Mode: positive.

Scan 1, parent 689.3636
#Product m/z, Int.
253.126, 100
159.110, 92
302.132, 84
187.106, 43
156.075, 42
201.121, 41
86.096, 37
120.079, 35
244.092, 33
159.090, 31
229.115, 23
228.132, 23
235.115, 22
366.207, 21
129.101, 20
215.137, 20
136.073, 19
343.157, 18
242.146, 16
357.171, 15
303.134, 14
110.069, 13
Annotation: Fragments with one fitting formula: 86.096 C5H12N+. Possible markers: 86.096 (leucine or isoleucine immonium). Retention 4.0 min.

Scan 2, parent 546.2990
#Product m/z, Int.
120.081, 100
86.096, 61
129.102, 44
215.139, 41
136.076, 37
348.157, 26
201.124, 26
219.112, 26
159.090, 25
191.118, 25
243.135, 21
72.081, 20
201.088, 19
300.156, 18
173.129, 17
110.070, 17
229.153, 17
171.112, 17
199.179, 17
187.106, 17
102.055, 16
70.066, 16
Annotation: Fragments with one fitting formula: 173.129 C8H17N2O2+, 136.076 C8H10NO+, 129.102 C6H13N2O+, 110.070 C5H8N3+, 102.055 C4H8NO2+, 86.096 C5H12N+, 72.081 C4H10N+, 70.066 C4H8N+. Possible markers: 136.076 (tyrosine immonium), 110.070 (histidine immonium), 86.096 (leucine or isoleucine immonium). Retention 3.9 min.

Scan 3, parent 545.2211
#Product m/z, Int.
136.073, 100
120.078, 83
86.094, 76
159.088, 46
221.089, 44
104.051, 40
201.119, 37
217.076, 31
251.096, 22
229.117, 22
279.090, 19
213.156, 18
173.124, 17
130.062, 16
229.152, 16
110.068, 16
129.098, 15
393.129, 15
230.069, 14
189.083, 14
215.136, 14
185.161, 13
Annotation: No annotation. Retention 4.1 min.

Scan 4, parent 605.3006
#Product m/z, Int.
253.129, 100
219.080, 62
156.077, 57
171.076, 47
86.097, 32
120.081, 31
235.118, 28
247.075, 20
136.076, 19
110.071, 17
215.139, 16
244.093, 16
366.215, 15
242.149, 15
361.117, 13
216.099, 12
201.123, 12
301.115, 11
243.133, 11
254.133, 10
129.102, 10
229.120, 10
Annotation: Fragments with one fitting formula: 171.076 C7H11N2O3+, 156.077 C6H10N3O2+, 136.076 C8H10NO+, 110.071 C5H8N3+, 86.097 C5H12N+. Possible markers: 136.076 (tyrosine immonium), 110.071 (histidine immonium), 86.097 (leucine or isoleucine immonium). Retention 3.9 min.

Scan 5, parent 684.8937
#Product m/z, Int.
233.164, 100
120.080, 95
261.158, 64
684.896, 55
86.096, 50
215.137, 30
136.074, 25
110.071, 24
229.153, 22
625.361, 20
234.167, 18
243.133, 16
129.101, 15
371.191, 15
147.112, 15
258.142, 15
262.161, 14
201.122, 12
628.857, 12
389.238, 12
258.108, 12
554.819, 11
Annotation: Fragments with one fitting formula: 147.112 C6H15N2O2+, 110.071 C5H8N3+, 86.096 C5H12N+. Possible markers: 110.071 (histidine immonium), 86.096 (leucine or isoleucine immonium). Retention 4.0 min.

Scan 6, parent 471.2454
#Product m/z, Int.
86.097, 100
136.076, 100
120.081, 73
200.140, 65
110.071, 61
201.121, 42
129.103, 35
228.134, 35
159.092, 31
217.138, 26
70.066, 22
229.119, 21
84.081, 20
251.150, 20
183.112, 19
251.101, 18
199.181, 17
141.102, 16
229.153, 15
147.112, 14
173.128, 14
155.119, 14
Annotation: Ion formula probably C21H35N4O8+. The call may need more than this one scan. Estimated probability 0.62. Retention 3.9 min.
Assigned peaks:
  m/z 84.081 C5H10N+
  m/z 86.097 C5H12N+
  m/z 110.071 C5H8N3+
  m/z 136.076 C8H10NO+
  m/z 141.102 C7H13N2O+
  m/z 147.112 C6H15N2O2+
  m/z 159.092 C10H11N2+
  m/z 173.128 C8H17N2O2+
  m/z 183.112 C9H15N2O2+
  m/z 199.181 C11H23N2O+
  m/z 200.140 C9H18N3O2+
  m/z 228.134 C10H18N3O3+
  m/z 229.119 C10H17N2O4+
  m/z 251.101 C12H15N2O4+

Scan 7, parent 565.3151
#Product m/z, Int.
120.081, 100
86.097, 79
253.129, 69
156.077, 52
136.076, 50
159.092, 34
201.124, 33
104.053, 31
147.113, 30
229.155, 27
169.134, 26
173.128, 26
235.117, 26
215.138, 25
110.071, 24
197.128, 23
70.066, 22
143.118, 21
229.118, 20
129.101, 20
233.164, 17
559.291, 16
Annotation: Ion formula probably C26H49N2O9S+. The call may need more than this one scan. Estimated probability 0.53. Retention 3.9 min.
Assigned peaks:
  m/z 70.066 C4H8N+
  m/z 86.097 C5H12N+
  m/z 104.053 C4H10NS+
  m/z 129.101 C6H13N2O+
  m/z 136.076 C8H10NO+
  m/z 143.118 C7H15N2O+
  m/z 147.113 C6H15N2O2+
  m/z 159.092 C10H11N2+
  m/z 169.134 C9H17N2O+
  m/z 173.128 C8H17N2O2+
  m/z 197.128 C10H17N2O2+
  m/z 201.124 C9H17N2O3+
  m/z 215.138 C10H19N2O3+
  m/z 229.118 C10H17N2O4+
  m/z 229.155 C11H21N2O3+
  m/z 233.164 C14H21N2O+
  m/z 235.117 C10H19O6+
  m/z 253.129 C10H21O7+

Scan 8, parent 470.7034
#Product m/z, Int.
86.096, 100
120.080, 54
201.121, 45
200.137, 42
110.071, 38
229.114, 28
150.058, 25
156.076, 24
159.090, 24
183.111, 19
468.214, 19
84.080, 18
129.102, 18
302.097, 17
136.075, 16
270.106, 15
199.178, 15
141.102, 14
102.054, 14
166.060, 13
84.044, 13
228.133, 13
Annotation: Fragments with one fitting formula: 156.076 C6H10N3O2+, 141.102 C7H13N2O+, 129.102 C6H13N2O+, 110.071 C5H8N3+, 102.054 C4H8NO2+, 86.096 C5H12N+, 84.080 C5H10N+, 84.044 C4H6NO+. Possible markers: 110.071 (histidine immonium), 86.096 (leucine or isoleucine immonium), 84.080 (lysine or pipecolate immonium). Retention 4.0 min.

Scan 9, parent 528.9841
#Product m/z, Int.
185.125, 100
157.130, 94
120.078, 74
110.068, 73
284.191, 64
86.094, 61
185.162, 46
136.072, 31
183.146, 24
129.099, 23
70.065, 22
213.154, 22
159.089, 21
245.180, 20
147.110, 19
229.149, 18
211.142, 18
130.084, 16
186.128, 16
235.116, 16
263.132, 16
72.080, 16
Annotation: Fragments with one fitting formula: 72.080 C4H10N+, 70.065 C4H8N+. Possible markers: 70.065 (proline immonium). Retention 4.2 min.

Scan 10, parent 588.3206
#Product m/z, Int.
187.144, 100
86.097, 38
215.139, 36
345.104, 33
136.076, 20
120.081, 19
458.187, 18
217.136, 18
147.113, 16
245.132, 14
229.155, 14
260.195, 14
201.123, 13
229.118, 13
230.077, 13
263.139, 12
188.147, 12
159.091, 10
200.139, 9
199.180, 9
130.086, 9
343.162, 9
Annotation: Fragments with one fitting formula: 159.091 C10H11N2+, 136.076 C8H10NO+, 130.086 C6H12NO2+, 86.097 C5H12N+. Possible markers: 136.076 (tyrosine immonium), 86.097 (leucine or isoleucine immonium). Retention 3.9 min.

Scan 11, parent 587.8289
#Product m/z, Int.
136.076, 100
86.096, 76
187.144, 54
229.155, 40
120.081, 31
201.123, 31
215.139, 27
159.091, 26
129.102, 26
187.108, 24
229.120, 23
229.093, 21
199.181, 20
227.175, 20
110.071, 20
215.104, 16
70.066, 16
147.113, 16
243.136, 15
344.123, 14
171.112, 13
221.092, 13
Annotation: Fragments with one fitting formula: 159.091 C10H11N2+, 147.113 C6H15N2O2+, 136.076 C8H10NO+, 129.102 C6H13N2O+, 110.071 C5H8N3+, 86.096 C5H12N+. Possible markers: 159.091 (tryptophan immonium), 136.076 (tyrosine immonium), 110.071 (histidine immonium). Retention 3.9 min.

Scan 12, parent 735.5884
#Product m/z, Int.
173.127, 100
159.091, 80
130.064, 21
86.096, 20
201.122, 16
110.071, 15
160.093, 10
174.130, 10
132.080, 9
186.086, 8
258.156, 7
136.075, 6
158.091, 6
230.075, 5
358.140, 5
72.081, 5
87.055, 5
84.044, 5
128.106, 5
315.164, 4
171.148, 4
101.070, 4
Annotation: Fragments with one fitting formula: 130.064 C9H8N+, 110.071 C5H8N3+, 86.096 C5H12N+, 72.081 C4H10N+. Possible markers: 130.064 (indole methylene), 86.096 (leucine or isoleucine immonium). Retention 4.0 min.

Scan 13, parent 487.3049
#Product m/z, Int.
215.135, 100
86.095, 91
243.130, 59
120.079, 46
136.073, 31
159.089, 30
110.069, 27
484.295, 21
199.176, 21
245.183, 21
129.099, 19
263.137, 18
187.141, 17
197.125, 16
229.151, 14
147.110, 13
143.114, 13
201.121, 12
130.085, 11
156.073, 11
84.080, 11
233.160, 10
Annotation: Fragments with one fitting formula: 84.080 C5H10N+. Retention 4.0 min.

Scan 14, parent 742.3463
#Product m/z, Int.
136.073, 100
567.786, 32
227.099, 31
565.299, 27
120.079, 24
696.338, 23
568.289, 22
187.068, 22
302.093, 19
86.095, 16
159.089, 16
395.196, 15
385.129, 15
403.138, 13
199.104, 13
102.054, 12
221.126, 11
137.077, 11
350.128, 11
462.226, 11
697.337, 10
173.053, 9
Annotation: Ion formula probably C40H48N5O9+. Estimated probability 0.55. Retention 4.1 min.
Possible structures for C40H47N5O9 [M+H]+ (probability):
  gliotide, CC(C)=CCOc1ccc(CC2NC(=O)C(C)NC(=O)C(Cc3ccc(O)cc3)NC(=O)CNC(=O)C(C)NC(=O)C(Cc3ccccc3)OC2=O)cc1 (14%)
  none of these (86%)
Assigned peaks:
  m/z 199.104 C4H15N4O5+
  m/z 227.099 C5H15N4O6+
  m/z 302.093 C18H12N3O2+
  m/z 350.128 C23H16N3O+
  m/z 395.196 C23H27N2O4+
  m/z 462.226 C28H32NO5+
  m/z 696.338 C39H46N5O7+ (CH2O2 lost)

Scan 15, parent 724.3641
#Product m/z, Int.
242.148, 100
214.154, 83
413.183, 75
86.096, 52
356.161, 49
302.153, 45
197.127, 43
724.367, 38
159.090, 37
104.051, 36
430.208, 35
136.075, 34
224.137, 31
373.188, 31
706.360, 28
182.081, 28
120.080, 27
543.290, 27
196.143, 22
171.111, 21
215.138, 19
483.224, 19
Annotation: Fragments with one fitting formula: 86.096 C5H12N+. Possible markers: 86.096 (leucine or isoleucine immonium). Retention 4.0 min.

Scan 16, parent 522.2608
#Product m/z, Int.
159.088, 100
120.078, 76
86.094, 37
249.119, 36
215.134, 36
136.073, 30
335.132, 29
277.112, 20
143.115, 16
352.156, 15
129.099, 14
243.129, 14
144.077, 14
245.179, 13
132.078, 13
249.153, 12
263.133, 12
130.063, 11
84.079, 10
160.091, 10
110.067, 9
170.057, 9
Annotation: Fragments with one fitting formula: 144.077 C5H10N3O2+. Retention 4.2 min.

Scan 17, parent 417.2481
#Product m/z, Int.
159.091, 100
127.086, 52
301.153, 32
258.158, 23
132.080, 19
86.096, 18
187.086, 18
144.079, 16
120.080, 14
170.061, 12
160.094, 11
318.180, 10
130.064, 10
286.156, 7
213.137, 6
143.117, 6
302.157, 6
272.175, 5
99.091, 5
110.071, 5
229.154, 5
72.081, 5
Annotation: Ion C22H33N4O4+, likely [M+H]+ of C22H32N4O4; structure open. Class: Polypeptides. Estimated probability 0.99. Retention 3.9 min.
Possible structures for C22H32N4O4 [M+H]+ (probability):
  CC(C)CC(NC(=O)C(Cc1c[nH]c2ccccc12)NC(=O)C(N)C(C)C)C(=O)O (8%)
  CCC(C)C(NC(=O)C(Cc1c[nH]c2ccccc12)NC(=O)C(N)C(C)C)C(=O)O (5%)
  none of these (87%)
Assigned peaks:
  m/z 72.081 C4H10N+
  m/z 86.096 C5H12N+
  m/z 99.091 C5H11N2+
  m/z 110.071 C5H8N3+
  m/z 127.086 C6H11N2O+
  m/z 130.064 C9H8N+
  m/z 132.080 C9H10N+
  m/z 143.117 C7H15N2O+
  m/z 159.091 C10H11N2+
  m/z 170.061 C11H8NO+
  m/z 187.086 C11H11N2O+
  m/z 229.154 C11H21N2O3+
  m/z 272.175 C16H22N3O+
  m/z 286.156 C16H20N3O2+
  m/z 301.153 C17H21N2O3+
  m/z 318.180 C17H24N3O3+ (C5H9NO lost)

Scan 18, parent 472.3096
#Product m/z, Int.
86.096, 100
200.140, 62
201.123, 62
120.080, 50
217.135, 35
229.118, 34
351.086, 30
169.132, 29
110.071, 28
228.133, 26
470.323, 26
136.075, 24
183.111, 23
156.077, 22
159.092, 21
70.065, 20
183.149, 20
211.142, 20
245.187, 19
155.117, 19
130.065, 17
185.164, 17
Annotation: Fragments with one fitting formula: 159.092 C10H11N2+, 156.077 C6H10N3O2+, 130.065 C9H8N+, 110.071 C5H8N3+, 86.096 C5H12N+, 70.065 C4H8N+. Possible markers: 159.092 (tryptophan immonium), 130.065 (indole methylene), 110.071 (histidine immonium). Retention 3.9 min.

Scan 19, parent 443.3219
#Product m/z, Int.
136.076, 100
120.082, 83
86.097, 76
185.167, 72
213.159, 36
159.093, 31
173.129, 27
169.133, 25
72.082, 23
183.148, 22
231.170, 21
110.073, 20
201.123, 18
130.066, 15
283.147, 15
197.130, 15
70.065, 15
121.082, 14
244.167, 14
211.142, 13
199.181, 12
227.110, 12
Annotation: Ion formula probably C22H43N4O5+. Estimated probability 0.69. Retention 3.9 min.
Assigned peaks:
  m/z 70.065 C4H8N+
  m/z 86.097 C5H12N+
  m/z 130.066 C9H8N+
  m/z 136.076 C8H10NO+
  m/z 169.133 C9H17N2O+
  m/z 173.129 C8H17N2O2+
  m/z 199.181 C11H23N2O+
  m/z 201.123 C9H17N2O3+
  m/z 213.159 C11H21N2O2+
  m/z 231.170 C11H23N2O3+

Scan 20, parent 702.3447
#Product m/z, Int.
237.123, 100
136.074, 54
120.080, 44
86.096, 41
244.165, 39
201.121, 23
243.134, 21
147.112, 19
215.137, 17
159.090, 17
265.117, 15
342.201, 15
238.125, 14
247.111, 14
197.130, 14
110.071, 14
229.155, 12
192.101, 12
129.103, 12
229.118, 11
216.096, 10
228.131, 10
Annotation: Fragments with one fitting formula: 110.071 C5H8N3+, 86.096 C5H12N+. Possible markers: 86.096 (leucine or isoleucine immonium). Retention 3.9 min.

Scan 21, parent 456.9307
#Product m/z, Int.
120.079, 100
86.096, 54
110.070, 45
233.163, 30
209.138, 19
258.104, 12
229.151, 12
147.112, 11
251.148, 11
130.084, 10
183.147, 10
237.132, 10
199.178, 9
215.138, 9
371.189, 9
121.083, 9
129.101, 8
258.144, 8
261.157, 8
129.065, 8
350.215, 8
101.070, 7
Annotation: Fragments with one fitting formula: 86.096 C5H12N+. Possible markers: 86.096 (leucine or isoleucine immonium). Retention 4.0 min.

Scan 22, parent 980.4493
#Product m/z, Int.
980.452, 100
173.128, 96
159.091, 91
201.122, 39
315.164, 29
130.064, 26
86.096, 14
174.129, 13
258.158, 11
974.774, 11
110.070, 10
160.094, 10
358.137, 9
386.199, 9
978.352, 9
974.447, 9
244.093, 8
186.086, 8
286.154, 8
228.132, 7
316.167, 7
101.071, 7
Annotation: Fragments with one fitting formula: 159.091 C10H11N2+, 130.064 C9H8N+, 101.071 C4H9N2O+, 86.096 C5H12N+. Possible markers: 159.091 (tryptophan immonium), 130.064 (indole methylene). Retention 4.0 min.

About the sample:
Organism: Mus musculus
Acquired on: maXis
Study design: Mouse samples analysed by C18 reversed-phase LC-MS/MS in 96-well plate format as part of a SEED project.
Preparation in this study: C18 reversed-phase UHPLC on a Bruker maXis Impact, positive polarity LC-MS/MS.
Method: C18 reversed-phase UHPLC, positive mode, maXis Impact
Study: SEED - select analysis files
MassIVE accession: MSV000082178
